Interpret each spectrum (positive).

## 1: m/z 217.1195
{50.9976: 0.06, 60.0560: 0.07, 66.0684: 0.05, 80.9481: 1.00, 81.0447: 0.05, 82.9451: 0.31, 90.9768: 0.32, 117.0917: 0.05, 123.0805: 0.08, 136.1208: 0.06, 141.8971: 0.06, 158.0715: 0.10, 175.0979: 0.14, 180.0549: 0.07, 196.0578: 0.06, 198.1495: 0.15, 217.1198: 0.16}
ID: Fragments with one fitting formula: 158.0715 C9H8N3+, 123.0805 C8H11O+, 117.0917 C6H13O2+, 81.0447 C4H5N2+. Retention time: 8.3 min.

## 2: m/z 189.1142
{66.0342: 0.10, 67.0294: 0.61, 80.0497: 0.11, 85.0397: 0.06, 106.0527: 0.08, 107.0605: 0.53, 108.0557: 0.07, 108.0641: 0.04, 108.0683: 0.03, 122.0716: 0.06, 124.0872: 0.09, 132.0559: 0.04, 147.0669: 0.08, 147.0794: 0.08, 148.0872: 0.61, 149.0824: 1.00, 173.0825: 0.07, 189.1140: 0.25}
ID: Tentative composition C10H13N4+. Confidence 0.69. Retention time: 7.6 min.
Fragment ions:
- 66.0342 C4H4N+
- 67.0294 C3H3N2+
- 80.0497 C5H6N+
- 107.0605 C6H7N2+ loss of C4H6N2
- 108.0557 C5H6N3+ loss of C5H7N
- 122.0716 C6H8N3+ loss of C4H5N
- 124.0872 C6H10N3+ loss of C4H3N
- 147.0669 C7H7N4+ loss of C3H6
- 148.0872 C8H10N3+ loss of C2H3N
- 149.0824 C7H9N4+ loss of C3H4
- 173.0825 C9H9N4+ loss of CH4
- 189.1140 C10H13N4+ precursor

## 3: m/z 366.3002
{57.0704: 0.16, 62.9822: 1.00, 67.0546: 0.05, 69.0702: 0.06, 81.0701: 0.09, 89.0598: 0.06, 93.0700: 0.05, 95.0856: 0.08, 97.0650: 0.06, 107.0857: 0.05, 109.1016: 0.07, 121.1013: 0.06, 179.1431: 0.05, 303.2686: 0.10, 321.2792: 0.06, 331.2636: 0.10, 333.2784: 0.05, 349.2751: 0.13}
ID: Tentative composition C22H40NO3+. Some main peaks are unassigned, so the spectrum may be mixed. Retention time: 5.8 min.

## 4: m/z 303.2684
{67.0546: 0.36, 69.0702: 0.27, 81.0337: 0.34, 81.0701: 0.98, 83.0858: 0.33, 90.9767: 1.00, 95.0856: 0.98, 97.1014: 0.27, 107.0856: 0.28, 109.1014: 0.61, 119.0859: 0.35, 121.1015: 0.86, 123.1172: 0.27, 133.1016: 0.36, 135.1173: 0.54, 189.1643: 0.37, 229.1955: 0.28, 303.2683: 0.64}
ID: The ion is C21H35O+. Confidence 1.00. Retention time: 5.3 min.
Possible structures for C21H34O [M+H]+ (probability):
- 2-[(8Z,11Z)-heptadeca-8,11-dienyl]furan, CCCCCC=CCC=CCCCCCCCc1ccco1, p=0.11
- not listed, p=0.89
Fragment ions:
- 67.0546 C5H7+
- 69.0702 C5H9+
- 81.0337 C5H5O+
- 81.0701 C6H9+
- 83.0858 C6H11+
- 95.0856 C7H11+
- 97.1014 C7H13+
- 107.0856 C8H11+
- 109.1014 C8H13+
- 119.0859 C9H11+
- 121.1015 C9H13+
- 123.1172 C9H15+
- 133.1016 C10H13+
- 135.1173 C10H15+
- 189.1643 C14H21+
- 229.1955 C17H25+ loss of C4H10O
- 303.2683 C21H35O+ precursor

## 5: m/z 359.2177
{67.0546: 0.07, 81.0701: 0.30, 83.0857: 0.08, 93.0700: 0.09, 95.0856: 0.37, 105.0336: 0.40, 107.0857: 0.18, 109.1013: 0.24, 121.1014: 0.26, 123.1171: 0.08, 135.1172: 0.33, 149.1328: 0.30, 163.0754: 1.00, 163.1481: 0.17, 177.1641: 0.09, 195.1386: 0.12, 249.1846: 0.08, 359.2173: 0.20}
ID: Ranked ion formulas (unconfirmed): C17H31N2O6+ (97% of fragment height). The first would be C17H30N2O6 as [M+H]+. If C17H31N2O6+: main product ions: 249.1846 C16H25O2+, 195.1386 C12H19O2+, 177.1641 C13H21+, 163.1481 C12H19+, 163.0754 C10H11O2+, 149.1328 C11H17+, 135.1172 C10H15+, 123.1171 C9H15+, 121.1014 C9H13+, 109.1013 C8H13+, 107.0857 C8H11+, 105.0336 C7H5O+, 95.0856 C7H11+, 93.0700 C7H9+, 83.0857 C6H11+, 81.0701 C6H9+, 67.0546 C5H7+. Retention time: 5.6 min.

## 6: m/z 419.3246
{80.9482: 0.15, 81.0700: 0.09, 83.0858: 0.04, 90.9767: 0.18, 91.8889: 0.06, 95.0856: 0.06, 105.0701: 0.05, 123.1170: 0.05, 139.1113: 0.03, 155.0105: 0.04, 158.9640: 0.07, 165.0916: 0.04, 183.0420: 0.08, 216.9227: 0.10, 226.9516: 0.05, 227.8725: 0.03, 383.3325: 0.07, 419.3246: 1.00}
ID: Fragments with one fitting formula: 165.0916 C10H13O2+, 123.1170 C9H15+, 105.0701 C8H9+, 95.0856 C7H11+, 83.0858 C6H11+, 81.0700 C6H9+. Retention time: 6.1 min.

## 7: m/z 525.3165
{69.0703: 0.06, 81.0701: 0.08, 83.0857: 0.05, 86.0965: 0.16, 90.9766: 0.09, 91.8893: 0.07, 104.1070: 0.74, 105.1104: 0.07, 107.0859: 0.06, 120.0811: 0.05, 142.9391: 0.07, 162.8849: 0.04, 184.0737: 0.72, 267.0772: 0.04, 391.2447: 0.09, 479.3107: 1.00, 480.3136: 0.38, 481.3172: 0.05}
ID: Ranked ion formulas (unconfirmed): C27H45N2O8+ (71% of fragment height). If C27H45N2O8+: fragment formulas: 479.3107 C26H43N2O6+, 391.2447 C18H35N2O7+, 267.0772 C15H11N2O3+, 120.0811 C8H10N+, 107.0859 C8H11+, 104.1070 C5H14NO+, 86.0965 C5H12N+, 83.0857 C6H11+, 81.0701 C6H9+, 69.0703 C5H9+. Neutral losses: CH2O2 to 479.3107. Retention time: 5.8 min.

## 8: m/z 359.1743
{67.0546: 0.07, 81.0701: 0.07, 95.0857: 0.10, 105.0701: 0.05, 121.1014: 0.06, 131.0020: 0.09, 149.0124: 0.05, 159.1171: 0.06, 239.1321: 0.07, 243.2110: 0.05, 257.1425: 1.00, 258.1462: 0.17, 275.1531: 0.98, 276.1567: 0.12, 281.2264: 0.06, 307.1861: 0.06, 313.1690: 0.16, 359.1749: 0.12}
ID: Ranked ion formulas (unconfirmed): C14H33O6P2+ (86% of fragment height). Neutral losses: CH2O2 to 313.1690. Fragments with one fitting formula: 159.1171 C12H15+, 121.1014 C9H13+, 105.0701 C8H9+, 95.0857 C7H11+, 81.0701 C6H9+, 67.0546 C5H7+. Retention time: 5.3 min.

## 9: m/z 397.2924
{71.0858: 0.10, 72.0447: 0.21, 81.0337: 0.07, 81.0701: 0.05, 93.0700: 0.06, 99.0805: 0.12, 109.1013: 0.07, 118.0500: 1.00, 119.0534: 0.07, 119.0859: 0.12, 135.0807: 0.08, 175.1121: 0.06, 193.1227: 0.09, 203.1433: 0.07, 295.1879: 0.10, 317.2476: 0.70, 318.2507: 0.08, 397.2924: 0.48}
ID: Fragments with one fitting formula: 135.0807 C9H11O+, 119.0859 C9H11+, 118.0500 C4H8NO3+, 109.1013 C8H13+, 99.0805 C6H11O+, 93.0700 C7H9+, 81.0701 C6H9+, 81.0337 C5H5O+, 72.0447 C3H6NO+, 71.0858 C5H11+. Retention time: 5.1 min.

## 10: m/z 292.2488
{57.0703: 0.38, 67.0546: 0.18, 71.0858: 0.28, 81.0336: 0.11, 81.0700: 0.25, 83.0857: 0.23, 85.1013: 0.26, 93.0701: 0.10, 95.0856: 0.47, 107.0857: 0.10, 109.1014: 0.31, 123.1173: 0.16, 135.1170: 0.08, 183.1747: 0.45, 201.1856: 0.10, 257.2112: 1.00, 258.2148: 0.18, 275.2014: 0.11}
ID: Probably MG 12:0, C15H30O4, as [M+NH4]+. Confidence 0.78. Retention time: 5.3 min.
Fragment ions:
- 57.0703 C4H9+
- 67.0546 C5H7+
- 71.0858 C5H11+
- 81.0336 C5H5O+
- 81.0700 C6H9+
- 83.0857 C6H11+
- 85.1013 C6H13+
- 93.0701 C7H9+
- 95.0856 C7H11+
- 107.0857 C8H11+
- 109.1014 C8H13+
- 123.1173 C9H15+
- 135.1170 C10H15+
- 183.1747 C12H23O+
- 201.1856 C12H25O2+ loss of C3H9NO2
- 257.2112 C15H29O3+ loss of H2O + NH3

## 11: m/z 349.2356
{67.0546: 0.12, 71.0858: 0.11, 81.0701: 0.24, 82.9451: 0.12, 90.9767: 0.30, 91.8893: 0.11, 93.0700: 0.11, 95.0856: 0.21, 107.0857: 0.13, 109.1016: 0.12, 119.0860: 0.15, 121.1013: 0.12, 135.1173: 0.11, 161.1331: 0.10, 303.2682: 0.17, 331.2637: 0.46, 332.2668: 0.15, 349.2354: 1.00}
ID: Tentative composition C19H34NaO4+. This ion alone may not settle the call. Confidence 0.70. Retention time: 5.2 min.
Fragment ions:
- 67.0546 C5H7+
- 71.0858 C5H11+
- 81.0701 C6H9+
- 93.0700 C7H9+
- 95.0856 C7H11+
- 107.0857 C8H11+
- 109.1016 C8H13+
- 119.0860 C9H11+
- 121.1013 C9H13+
- 135.1173 C10H15+
- 161.1331 C12H17+
- 349.2354 C19H34NaO4+ precursor

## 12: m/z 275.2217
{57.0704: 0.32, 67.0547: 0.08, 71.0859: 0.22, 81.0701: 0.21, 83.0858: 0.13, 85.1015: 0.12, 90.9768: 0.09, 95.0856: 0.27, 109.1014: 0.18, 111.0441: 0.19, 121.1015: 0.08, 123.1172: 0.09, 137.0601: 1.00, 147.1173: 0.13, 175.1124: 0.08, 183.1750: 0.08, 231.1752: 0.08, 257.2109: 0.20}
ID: The ion is C15H31O4+. Confidence 1.00. Retention time: 5.3 min.
Fragment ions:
- 57.0704 C4H9+
- 67.0547 C5H7+
- 71.0859 C5H11+
- 81.0701 C6H9+
- 83.0858 C6H11+
- 85.1015 C6H13+
- 95.0856 C7H11+
- 109.1014 C8H13+
- 111.0441 C6H7O2+
- 121.1015 C9H13+
- 123.1172 C9H15+
- 147.1173 C11H15+
- 183.1750 C12H23O+ loss of C3H8O3
- 257.2109 C15H29O3+ loss of H2O
